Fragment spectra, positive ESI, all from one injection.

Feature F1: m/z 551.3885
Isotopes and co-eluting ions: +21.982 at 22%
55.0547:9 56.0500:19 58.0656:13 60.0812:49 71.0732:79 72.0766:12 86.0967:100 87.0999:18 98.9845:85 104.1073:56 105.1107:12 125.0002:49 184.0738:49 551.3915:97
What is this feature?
Lipid LPC 20:1 (C28H56NO7P, [M+H]+); chains and positions are not fixed. What was isolated is the M+1 isotope of that ion. RT = 548 s Energy setting: 53.

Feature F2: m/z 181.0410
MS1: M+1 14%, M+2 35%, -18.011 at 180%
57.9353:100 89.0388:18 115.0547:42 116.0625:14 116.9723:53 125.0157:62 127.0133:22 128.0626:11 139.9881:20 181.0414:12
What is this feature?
Ion formula C10H10ClO+; adduct and structure open. This ion alone may not settle the call. RT = 386 s Energy setting: 53.

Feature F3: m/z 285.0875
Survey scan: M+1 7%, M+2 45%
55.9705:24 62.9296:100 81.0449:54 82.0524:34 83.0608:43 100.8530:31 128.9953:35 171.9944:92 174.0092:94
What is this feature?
Formula: undetermined. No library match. RT = 1184 s Energy setting: 53.

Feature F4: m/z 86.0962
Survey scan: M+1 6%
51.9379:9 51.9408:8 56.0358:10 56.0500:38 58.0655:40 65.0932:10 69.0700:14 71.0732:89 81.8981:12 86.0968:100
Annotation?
Ion formula C5H12N+; adduct and structure open. A better scan would help confirm this. RT = 1717 s Energy setting: 53.
Peak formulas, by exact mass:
56.0500 C3H6N+ (loss of C2H6)
58.0655 C3H8N+ (loss of C2H4)
69.0700 C5H9+ (loss of NH3)
86.0968 C5H12N+ (precursor)

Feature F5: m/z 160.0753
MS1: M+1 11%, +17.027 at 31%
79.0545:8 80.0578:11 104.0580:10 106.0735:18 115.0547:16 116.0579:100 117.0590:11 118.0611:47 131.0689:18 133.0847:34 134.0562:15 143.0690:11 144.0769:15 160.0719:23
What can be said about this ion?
Best ion formula, uncertain: C10H10NO+. A better scan would help confirm this. Much of the strong signal is not assigned to this ion. RT = 564 s Energy setting: 53.

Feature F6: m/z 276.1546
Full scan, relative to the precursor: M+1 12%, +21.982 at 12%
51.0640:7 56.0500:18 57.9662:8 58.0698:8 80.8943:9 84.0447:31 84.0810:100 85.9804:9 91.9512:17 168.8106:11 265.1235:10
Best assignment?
Best ion formula, uncertain: C11H22N3O5+. This spectrum alone may not be enough to confirm it. RT = 910 s Energy setting: 53.
Peak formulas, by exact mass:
56.0500 C3H6N+
84.0447 C4H6NO+ (loss of C7H16N2O4)
84.0810 C5H10N+ (loss of C6H12N2O5)
Chance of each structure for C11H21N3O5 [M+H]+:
Ser-Gly-Ile, CCC(C)C(NC(=O)CNC(=O)C(N)CO)C(=O)O 0.10
Ser-Gly-Leu, CC(C)CC(NC(=O)CNC(=O)C(N)CO)C(=O)O 0.09
something else 0.81

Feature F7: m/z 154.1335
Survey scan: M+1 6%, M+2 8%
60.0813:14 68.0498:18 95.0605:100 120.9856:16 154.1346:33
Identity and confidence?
[M]+ of C8H16N3; best candidate, uncertain: 2-(1H-imidazol-5-yl)ethyl-trimethylazanium, C[N+](C)(C)CCc1cnc[nH]1. RT = 890 s Energy setting: 53.
Peak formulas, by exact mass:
60.0813 C3H10N+ (loss of C5H6N2)
68.0498 C4H6N+ (loss of C4H10N2)
95.0605 C5H7N2+ (loss of C3H9N)
154.1346 C8H16N3+ (precursor)
Chance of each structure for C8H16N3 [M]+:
2-(1H-imidazol-5-yl)ethyl-trimethylazanium, C[N+](C)(C)CCc1cnc[nH]1 0.63
something else 0.37

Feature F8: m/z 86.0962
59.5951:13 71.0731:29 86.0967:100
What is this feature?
Ion formula C5H12N+; adduct and structure open. A better scan would help confirm this. The spectrum may be mixed. RT = 1459 s Energy setting: 53.

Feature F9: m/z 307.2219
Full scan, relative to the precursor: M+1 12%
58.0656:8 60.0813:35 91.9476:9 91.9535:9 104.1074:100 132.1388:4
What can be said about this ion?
Candidate ion formulas, none certain: C14H31N2O5+, score 0.33. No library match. RT = 512 s Energy setting: 53.

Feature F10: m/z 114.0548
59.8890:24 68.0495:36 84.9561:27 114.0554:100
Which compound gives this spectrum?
Ion C5H8NO2+, likely [M+H]+ of C5H7NO2; structure open. The spectrum may be mixed. RT = 1266 s Energy setting: 53.

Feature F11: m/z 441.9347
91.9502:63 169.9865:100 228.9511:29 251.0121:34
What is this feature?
Reads as inorganic or metal-containing ion. RT = 678 s Energy setting: 53.

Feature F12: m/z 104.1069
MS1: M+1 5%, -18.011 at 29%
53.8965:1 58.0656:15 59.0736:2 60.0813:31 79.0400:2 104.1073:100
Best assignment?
[M]+ of C5H14NO; best candidate, uncertain: Choline, C[N+](C)(C)CCO. Likely class: Organonitrogen compounds. RT = 1980 s Energy setting: 53.
Peak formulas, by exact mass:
58.0656 C3H8N+ (loss of C2H6O)
60.0813 C3H10N+ (loss of C2H4O)
104.1073 C5H14NO+ (precursor)
Chance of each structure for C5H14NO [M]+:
Choline, C[N+](C)(C)CCO 0.67
something else 0.33

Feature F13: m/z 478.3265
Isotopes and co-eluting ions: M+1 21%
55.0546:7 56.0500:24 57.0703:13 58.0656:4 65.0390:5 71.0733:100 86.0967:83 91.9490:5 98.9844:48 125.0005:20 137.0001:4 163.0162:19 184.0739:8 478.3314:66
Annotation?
Formula: undetermined. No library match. RT = 555 s Energy setting: 53.

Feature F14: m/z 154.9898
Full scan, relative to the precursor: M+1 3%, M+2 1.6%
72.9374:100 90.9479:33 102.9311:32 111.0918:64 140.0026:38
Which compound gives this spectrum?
Reads as inorganic or metal-containing ion. RT = 998 s Energy setting: 53.

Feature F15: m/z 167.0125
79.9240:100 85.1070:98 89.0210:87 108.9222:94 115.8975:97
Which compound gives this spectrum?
Reads as inorganic or metal-containing ion. RT = 1546 s Energy setting: 53.

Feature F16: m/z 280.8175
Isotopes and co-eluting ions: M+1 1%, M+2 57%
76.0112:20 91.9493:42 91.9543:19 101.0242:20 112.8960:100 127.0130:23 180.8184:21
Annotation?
Reads as inorganic or metal-containing ion. RT = 629 s Energy setting: 53.

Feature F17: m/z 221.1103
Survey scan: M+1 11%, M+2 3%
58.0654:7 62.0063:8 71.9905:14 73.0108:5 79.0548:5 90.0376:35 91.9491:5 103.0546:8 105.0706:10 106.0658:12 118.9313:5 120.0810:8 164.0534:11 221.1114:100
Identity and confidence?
Likely Xylazine, Cc1cccc(C)c1NC1=NCCCS1 or a close isomer (C12H16N2S, [M+H]+). Likely class: Benzene and substituted derivatives. RT = 435 s Energy setting: 53.
Peak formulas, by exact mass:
58.0654 C3H8N+ (loss of C9H9NS)
62.0063 CH4NS+ (loss of C11H13N)
71.9905 C2H2NS+ (loss of C10H15N)
73.0108 C3H5S+ (loss of C9H12N2)
79.0548 C6H7+ (loss of C6H10N2S)
90.0376 C3H8NS+ (loss of C9H9N)
103.0546 C8H7+ (loss of C4H10N2S)
105.0706 C8H9+ (loss of C4H8N2S)
106.0658 C7H8N+ (loss of C5H9NS)
120.0810 C8H10N+ (loss of C4H7NS)
164.0534 C9H10NS+ (loss of C3H7N)
221.1114 C12H17N2S+ (precursor)
Chance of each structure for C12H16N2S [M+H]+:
Xylazine, Cc1cccc(C)c1NC1=NCCCS1 0.42
something else 0.58

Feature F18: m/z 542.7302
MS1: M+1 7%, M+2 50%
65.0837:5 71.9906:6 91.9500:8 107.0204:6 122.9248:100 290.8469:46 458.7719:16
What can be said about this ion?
Reads as inorganic or metal-containing ion. RT = 629 s Energy setting: 53.

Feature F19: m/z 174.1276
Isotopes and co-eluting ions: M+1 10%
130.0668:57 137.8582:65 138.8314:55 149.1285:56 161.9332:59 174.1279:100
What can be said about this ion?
Ion formula C12H16N+; adduct and structure open. A better scan would help confirm this. Much of the strong signal is not assigned to this ion. RT = 1921 s Energy setting: 53.

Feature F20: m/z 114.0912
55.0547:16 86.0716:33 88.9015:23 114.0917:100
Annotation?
Best ion formula, uncertain: C6H12NO+. The spectrum may be mixed. RT = 807 s Energy setting: 53.

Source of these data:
Source: Rattus norvegicus
Mass spectrometer: Thermo Q Exactive Orbitrap
Study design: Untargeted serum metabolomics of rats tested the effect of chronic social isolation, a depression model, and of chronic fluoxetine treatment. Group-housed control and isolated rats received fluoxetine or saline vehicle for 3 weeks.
Time: 3 weeks treatment
Treatment: vehicle (saline)
Material: serum
Health: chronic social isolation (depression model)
This injection: group: Chronic social isolation
Project: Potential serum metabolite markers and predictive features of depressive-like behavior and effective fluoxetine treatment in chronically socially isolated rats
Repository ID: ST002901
